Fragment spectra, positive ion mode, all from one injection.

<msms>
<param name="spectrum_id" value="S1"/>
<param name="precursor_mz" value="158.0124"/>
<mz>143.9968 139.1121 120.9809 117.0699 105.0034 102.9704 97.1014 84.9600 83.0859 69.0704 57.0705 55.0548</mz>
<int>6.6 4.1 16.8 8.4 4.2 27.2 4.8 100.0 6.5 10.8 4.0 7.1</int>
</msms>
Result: Likely calcium adduct ion: CaC4H8NO3+. (p = 0.67). Eluted at 957 s.

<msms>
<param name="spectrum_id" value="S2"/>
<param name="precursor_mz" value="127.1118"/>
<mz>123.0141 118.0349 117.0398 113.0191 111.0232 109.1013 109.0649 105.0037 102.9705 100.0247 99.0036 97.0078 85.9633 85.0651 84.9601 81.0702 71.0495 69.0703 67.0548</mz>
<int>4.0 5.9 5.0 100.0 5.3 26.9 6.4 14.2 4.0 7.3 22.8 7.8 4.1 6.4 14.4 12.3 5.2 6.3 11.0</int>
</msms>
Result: C8H15O+; most likely C8H14O as [M+H]+. No structure assigned. Much of the strong signal is not assigned to this ion. Eluted at 959 s.

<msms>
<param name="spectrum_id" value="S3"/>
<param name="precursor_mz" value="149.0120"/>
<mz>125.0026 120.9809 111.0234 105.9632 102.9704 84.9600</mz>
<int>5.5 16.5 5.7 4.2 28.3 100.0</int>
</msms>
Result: Likely calcium adduct ion: CaC3H9O4+. (p = 0.72). Eluted at 958 s.

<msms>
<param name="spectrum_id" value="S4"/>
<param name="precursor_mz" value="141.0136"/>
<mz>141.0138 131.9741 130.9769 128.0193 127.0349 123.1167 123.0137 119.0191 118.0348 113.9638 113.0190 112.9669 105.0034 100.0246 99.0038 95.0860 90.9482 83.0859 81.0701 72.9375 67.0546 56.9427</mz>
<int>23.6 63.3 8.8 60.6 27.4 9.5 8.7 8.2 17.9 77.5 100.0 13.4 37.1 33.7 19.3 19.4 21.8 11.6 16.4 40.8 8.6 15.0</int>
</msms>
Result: Likely inorganic or metal-containing ion. This scan alone may not settle the call. (p = 0.78). Eluted at 957 s.

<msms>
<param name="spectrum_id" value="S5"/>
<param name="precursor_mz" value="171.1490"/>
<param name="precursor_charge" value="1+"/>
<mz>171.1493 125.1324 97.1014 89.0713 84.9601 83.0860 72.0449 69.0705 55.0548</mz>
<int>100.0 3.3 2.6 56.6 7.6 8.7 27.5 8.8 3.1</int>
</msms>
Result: [M+H]+ of C9H18N2O; best candidate, uncertain: 3-Cyclohexyl-1,1-dimethylurea, CN(C)C(=O)NC1CCCCC1. (p = 0.62). Eluted at 958 s.
Chance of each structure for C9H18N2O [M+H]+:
3-Cyclohexyl-1,1-dimethylurea, CN(C)C(=O)NC1CCCCC1 (62%)
none of these (38%)
Annotated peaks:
m/z 171.1493 precursor
m/z 97.1014 C7H13+
m/z 89.0713 C3H9N2O+
m/z 83.0860 C6H11+
m/z 72.0449 C3H6NO+
m/z 69.0705 C5H9+
m/z 55.0548 C4H7+

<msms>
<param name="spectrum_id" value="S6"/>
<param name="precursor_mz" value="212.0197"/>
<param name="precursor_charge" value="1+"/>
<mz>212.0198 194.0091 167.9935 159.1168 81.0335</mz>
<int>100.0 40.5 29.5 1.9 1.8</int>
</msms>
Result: C9H10NOS2+; most likely C9H9NOS2 as [M+H]+. No structure assigned. (p = 0.82). Eluted at 955 s.
Chance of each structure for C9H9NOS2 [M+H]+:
2-(1,3-benzothiazol-2-ylsulfanyl)ethanol, OCCSc1nc2ccccc2s1 (15%)
none of these (85%)
Annotated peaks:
m/z 212.0198 precursor
m/z 194.0091 C9H8NS2+
m/z 167.9935 C7H6NS2+
m/z 81.0335 C5H5O+

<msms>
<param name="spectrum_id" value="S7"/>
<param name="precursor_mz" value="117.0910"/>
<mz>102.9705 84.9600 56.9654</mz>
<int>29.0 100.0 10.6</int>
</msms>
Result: Best ion formula, uncertain: C6H13O2+. Much of the strong signal is not assigned to this ion. Eluted at 956 s.

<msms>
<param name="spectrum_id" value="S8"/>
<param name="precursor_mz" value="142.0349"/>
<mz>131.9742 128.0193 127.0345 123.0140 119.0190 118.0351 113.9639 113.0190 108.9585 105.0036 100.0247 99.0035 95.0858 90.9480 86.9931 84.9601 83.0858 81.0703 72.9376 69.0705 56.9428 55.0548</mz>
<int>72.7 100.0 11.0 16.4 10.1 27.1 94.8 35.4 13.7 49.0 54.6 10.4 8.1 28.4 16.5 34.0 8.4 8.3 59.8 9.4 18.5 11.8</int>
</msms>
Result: Precursor loses C2H2O to 100.0247. Eluted at 959 s.

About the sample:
Source: Pavona decussata
MS platform: ThermoTM Q-ExactiveTM mass spectrometer
Study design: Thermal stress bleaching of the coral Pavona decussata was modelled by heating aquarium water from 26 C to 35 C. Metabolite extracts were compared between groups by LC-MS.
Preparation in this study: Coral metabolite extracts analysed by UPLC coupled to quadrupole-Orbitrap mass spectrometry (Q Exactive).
Sample metadata: material: coral
Study: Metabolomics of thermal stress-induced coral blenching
